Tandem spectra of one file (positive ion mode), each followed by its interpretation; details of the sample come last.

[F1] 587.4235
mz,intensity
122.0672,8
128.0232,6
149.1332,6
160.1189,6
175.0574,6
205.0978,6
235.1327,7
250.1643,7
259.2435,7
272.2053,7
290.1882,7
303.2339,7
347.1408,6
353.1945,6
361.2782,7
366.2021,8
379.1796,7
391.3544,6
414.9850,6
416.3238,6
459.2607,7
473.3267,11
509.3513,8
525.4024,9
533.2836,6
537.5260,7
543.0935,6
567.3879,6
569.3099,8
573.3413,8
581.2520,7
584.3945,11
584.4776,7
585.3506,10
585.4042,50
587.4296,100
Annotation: Tentative composition C34H60NaO6+. This scan alone may not settle the call. Retention 10.4 min.

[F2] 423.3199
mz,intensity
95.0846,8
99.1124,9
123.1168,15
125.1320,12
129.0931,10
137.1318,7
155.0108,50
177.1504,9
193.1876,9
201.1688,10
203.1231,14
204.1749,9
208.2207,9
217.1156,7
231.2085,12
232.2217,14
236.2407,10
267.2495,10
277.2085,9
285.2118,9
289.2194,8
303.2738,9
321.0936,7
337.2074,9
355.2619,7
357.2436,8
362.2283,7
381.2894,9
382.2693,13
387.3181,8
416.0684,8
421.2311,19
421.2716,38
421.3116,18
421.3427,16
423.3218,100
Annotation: Tentative composition C27H44NaO2+. Another ion of the same compound would help confirm this. Retention 10.6 min.

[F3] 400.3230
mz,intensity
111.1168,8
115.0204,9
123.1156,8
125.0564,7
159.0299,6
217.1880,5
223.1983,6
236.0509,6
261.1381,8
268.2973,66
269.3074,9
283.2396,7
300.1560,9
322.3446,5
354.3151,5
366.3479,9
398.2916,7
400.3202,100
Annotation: C23H46NO2S+; most likely C23H45NO2S as [M+H]+. No structure assigned. This scan alone may not settle the call. (p = 0.74). Retention 11.5 min.
Assigned peaks: 111.1168 C8H15+ | 115.0204 C5H7OS+ | 123.1156 C9H15+ | 268.2973 C18H38N+ | 322.3446 C22H44N+ | 354.3151 C22H44NS+ | 400.3202 C23H46NO2S+ (precursor)

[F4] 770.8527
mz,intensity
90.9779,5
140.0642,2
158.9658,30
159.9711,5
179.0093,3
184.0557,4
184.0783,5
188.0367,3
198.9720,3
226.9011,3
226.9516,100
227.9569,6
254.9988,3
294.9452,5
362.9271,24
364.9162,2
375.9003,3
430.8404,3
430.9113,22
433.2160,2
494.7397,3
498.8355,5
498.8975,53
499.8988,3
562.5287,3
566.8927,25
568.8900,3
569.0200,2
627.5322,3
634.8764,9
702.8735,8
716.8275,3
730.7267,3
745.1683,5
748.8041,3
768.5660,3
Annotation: Likely salt cluster ion: C11H7O18F6Na10+. (p = 0.90). Retention 14.6 min.

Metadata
Species: Mus musculus
Instrument: maXis
Study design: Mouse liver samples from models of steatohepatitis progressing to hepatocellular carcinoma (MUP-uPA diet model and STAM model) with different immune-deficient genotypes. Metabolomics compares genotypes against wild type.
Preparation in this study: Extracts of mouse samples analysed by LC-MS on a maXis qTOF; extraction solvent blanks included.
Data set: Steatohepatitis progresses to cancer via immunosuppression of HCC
Tags: HCC, NAFLD, NASH
